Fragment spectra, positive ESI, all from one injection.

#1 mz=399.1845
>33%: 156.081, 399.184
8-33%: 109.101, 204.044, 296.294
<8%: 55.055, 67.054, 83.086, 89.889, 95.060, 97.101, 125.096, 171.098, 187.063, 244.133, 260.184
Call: Low-mass fragments fit 156.081 C11H10N+, 109.101 C8H13+, 97.101 C7H13+, 95.060 C5H7N2+, 83.086 C6H11+, 67.054 C5H7+, 55.055 C4H7+. No formula scored well. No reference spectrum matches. RT = 6.2 min

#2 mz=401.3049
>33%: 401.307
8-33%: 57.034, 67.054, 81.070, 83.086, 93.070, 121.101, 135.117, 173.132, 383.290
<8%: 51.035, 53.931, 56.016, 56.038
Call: C26H41O3+; most likely C26H40O3 as [M+H]+. No structure assigned. RT = 6.4 min.
Chance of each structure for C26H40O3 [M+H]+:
- 28% Mesabolone, COC1(OC2CCC3C4CCC5CC(=O)C=CC5(C)C4CCC23C)CCCCC1
- 11% CC(=O)C12CCCCC1CC1C3CC(C)C4(O)CC(=O)CCC4(C)C3CCC12C
- 5% CC(=O)C1=CCC2C3(C)CCC4C(C)(C)CCCC4(C)C3CC(O)C2(C)C1C=O
- 56% other
Assigned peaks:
- 401.307 C26H41O3+ precursor
- 173.132 C13H17+
- 135.117 C10H15+
- 121.101 C9H13+
- 93.070 C7H9+
- 83.086 C6H11+
- 81.070 C6H9+
- 67.054 C5H7+
- 57.034 C3H5O+

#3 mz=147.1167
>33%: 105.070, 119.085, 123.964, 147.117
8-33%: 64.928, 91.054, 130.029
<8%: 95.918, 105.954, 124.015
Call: Ion formula probably C11H15+. RT = 6.3 min

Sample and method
Source: Homo sapiens
Instrument: Q Exactive
Preparation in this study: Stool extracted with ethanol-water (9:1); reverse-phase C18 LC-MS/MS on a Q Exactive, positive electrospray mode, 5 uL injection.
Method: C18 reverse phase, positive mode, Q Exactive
Extract: ethanol-water (9:1)
Treatment: sleep restriction/sleep loss
Time: visit 2
Material: stool
Title: ONR Primary - Stool
Tags: metabolomics, GNPS, Humans, Sleep
